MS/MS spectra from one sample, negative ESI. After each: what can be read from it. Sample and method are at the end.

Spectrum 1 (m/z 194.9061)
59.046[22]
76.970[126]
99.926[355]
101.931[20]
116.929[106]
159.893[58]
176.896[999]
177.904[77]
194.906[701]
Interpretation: Likely inorganic or metal-containing ion. Confidence 0.80. Elutes at 13.4 min. Collision energy 77.

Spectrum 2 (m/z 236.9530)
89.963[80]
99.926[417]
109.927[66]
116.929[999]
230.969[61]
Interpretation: Likely inorganic or metal-containing ion. A better scan would help confirm this. Confidence 0.78. Elutes at 13.4 min. Collision energy 77.

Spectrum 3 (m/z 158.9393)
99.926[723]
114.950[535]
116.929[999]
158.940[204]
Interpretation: Likely metal adduct ion. Confidence 0.82. Elutes at 13.4 min. Collision energy 77.

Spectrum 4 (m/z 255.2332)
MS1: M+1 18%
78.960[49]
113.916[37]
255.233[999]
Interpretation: Ion formula probably C16H31O2-. A better scan would help confirm this. Elutes at 13.4 min. Collision energy 77.

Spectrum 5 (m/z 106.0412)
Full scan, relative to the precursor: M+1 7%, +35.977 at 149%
41.015[483]
65.015[179] = C3HN2- loss of C2H3N
77.023[66]
106.041[999] = C5H4N3- precursor
Interpretation: Ion C5H4N3-, likely [M-H]- of C5H5N3; structure open. Confidence 0.89. Elutes at 13.4 min. Collision energy 77.
Candidates for C5H5N3 [M-H]-, with the chance of each: 5H-imidazo[1,2-b]pyrazole, c1cn2[nH]ccc2n1 (7%) | 3-methyl-1,2,4-triazacyclohepta-2,4,6,7-tetraene, CC1=NN=C=CC=N1 (4%) | none of these (89%)

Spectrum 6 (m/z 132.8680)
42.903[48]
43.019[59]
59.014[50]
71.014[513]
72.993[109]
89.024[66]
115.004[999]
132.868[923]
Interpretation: No annotation. The spectrum may be mixed. Elutes at 13.4 min. Collision energy 77.

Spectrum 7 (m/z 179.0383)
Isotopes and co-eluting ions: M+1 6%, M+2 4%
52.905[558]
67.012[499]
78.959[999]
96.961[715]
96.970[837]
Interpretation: Likely inorganic or metal-containing ion. Confidence 0.65. Elutes at 13.4 min. Collision energy 77.

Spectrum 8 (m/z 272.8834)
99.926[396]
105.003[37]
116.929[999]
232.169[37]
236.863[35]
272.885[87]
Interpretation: Likely inorganic or metal-containing ion. A better scan would help confirm this. Confidence 0.78. Elutes at 13.4 min. Collision energy 77.

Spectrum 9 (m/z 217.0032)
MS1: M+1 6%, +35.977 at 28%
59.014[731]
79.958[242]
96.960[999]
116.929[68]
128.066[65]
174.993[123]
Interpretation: Precursor loses C2H2O to 174.993. Ranked ion formulas (unconfirmed): C5H5N4O4S- (84% of fragment height). Elutes at 13.4 min. Collision energy 77.

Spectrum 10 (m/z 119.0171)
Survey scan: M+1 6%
59.967[100]
60.975[150] = CHOS- loss of C3H6O
76.970[647] = CHO2S- loss of C3H6
101.007[82] = C4H5OS- loss of H2O
119.017[999] = C4H7O2S- precursor
Interpretation: Ion formula probably C4H7O2S-. Class: Sulfonyls. Confidence 0.51. Elutes at 13.4 min. Collision energy 77.

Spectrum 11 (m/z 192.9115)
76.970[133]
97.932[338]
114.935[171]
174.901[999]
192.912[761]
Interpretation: Likely inorganic or metal-containing ion. A better scan would help confirm this. Confidence 0.78. Elutes at 13.4 min. Collision energy 77.

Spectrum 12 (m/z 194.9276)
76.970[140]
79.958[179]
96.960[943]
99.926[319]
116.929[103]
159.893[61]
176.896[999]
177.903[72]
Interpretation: Likely inorganic or metal-containing ion. Confidence 0.80. The spectrum may be mixed. Elutes at 13.4 min. Collision energy 77.

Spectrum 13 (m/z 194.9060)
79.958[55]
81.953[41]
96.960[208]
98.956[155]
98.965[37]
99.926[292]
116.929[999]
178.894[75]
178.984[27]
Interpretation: Likely inorganic or metal-containing ion. Confidence 0.65. The spectrum may be mixed. Elutes at 13.4 min. Collision energy 77.

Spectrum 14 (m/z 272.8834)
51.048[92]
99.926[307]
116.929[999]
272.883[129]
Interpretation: Likely inorganic or metal-containing ion. A better scan would help confirm this. Confidence 0.78. Elutes at 13.5 min. Collision energy 77.

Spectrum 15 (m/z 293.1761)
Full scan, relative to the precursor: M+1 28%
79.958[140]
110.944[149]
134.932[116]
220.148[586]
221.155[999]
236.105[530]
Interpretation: Ranked ion formulas (unconfirmed): C17H25O4- (69% of fragment height). The first would be C15H22O2 as [M+CH3COO]-. Elutes at 13.5 min. Collision energy 77.

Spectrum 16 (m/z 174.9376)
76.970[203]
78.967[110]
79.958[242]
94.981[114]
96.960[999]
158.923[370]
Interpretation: Likely inorganic or metal-containing ion. A better scan would help confirm this. Confidence 0.78. Elutes at 13.5 min. Collision energy 77.

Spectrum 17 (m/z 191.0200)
74.947[144]
85.030[403] = C4H5O2- loss of C2H2O5
87.009[516] = C3H3O3- loss of C3H4O4
111.009[999] = C5H3O3- loss of CH4O4
Interpretation: Likely Citric acid, O=C(O)CC(O)(CC(=O)O)C(=O)O or a close isomer (C6H8O7, [M-H]-). Class: Carboxylic acids and derivatives. Confidence 0.72. Elutes at 13.5 min. Collision energy 77.
Candidates for C6H8O7 [M-H]-, with the chance of each: Citric acid, O=C(O)CC(O)(CC(=O)O)C(=O)O (44%) | none of these (56%)

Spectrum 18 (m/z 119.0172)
59.967[57]
60.975[110] = CHOS- loss of C3H6O
76.970[479] = CHO2S- loss of C3H6
101.006[48] = C4H5OS- loss of H2O
119.017[999] = C4H7O2S- precursor
Interpretation: Ion formula probably C4H7O2S-. Class: Sulfonyls. Confidence 0.51. Elutes at 13.5 min. Collision energy 77.

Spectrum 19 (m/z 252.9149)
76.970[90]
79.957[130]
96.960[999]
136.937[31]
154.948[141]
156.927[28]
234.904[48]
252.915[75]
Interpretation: Likely inorganic or metal-containing ion. Confidence 0.80. Elutes at 13.5 min. Collision energy 77.

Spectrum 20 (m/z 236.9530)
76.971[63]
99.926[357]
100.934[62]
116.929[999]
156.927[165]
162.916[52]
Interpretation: Likely inorganic or metal-containing ion. A better scan would help confirm this. Confidence 0.78. Elutes at 13.5 min. Collision energy 77.

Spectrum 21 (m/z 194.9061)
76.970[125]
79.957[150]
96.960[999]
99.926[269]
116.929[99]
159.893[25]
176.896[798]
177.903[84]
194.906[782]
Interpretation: Likely inorganic or metal-containing ion. Confidence 0.80. The spectrum may be mixed. Elutes at 13.5 min. Collision energy 77.

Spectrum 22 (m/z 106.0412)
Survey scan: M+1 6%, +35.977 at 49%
41.015[934]
43.020[192]
53.941[204]
65.015[479] = C3HN2- loss of C2H3N
75.090[251]
89.119[222]
106.041[999] = C5H4N3- precursor
Interpretation: Ion C5H4N3-, likely [M-H]- of C5H5N3; structure open. Confidence 0.80. Elutes at 13.5 min. Collision energy 77.

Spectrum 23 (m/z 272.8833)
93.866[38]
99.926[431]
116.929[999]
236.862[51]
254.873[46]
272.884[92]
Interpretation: Likely inorganic or metal-containing ion. A better scan would help confirm this. Confidence 0.78. Elutes at 13.5 min. Collision energy 77.

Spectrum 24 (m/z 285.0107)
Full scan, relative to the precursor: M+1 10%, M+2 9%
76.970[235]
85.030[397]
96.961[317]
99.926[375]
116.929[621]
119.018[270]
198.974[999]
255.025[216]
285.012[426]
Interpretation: Likely inorganic or metal-containing ion. Confidence 0.65. Elutes at 13.5 min. Collision energy 77.

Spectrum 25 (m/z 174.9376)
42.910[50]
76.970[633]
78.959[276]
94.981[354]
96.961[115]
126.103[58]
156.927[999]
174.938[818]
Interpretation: Likely inorganic or metal-containing ion. Confidence 0.80. Elutes at 13.5 min. Collision energy 77.

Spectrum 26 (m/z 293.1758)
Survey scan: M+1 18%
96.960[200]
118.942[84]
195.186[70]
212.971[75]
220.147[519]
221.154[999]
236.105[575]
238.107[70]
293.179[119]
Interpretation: Ranked ion formulas (unconfirmed): C17H25O4- (62% of fragment height). Elutes at 13.5 min. Collision energy 77.

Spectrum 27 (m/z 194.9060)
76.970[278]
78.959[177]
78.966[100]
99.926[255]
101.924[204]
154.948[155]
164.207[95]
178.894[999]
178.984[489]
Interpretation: Likely inorganic or metal-containing ion. Confidence 0.80. Elutes at 13.5 min. Collision energy 77.

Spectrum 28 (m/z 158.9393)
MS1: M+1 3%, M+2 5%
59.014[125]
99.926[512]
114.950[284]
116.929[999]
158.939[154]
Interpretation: Likely inorganic or metal-containing ion. Confidence 0.80. Elutes at 13.5 min. Collision energy 77.

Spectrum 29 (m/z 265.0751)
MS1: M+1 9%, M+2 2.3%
59.014[999] = C2H3O2-
79.958[260]
96.960[399] = HO4S- loss of C10H16O2
158.099[223]
Interpretation: Ion formula probably C10H17O6S-. A better scan would help confirm this. Confidence 0.82. Elutes at 13.5 min. Collision energy 77.

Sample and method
Organism or sample type: Escherichia coli
Acquired on: Thermo Orbitrap Exploris 240
Strain: clinical isolate
Material: bacterial cell pellet
Time: 0 h
Treatment: untreated growth control
Data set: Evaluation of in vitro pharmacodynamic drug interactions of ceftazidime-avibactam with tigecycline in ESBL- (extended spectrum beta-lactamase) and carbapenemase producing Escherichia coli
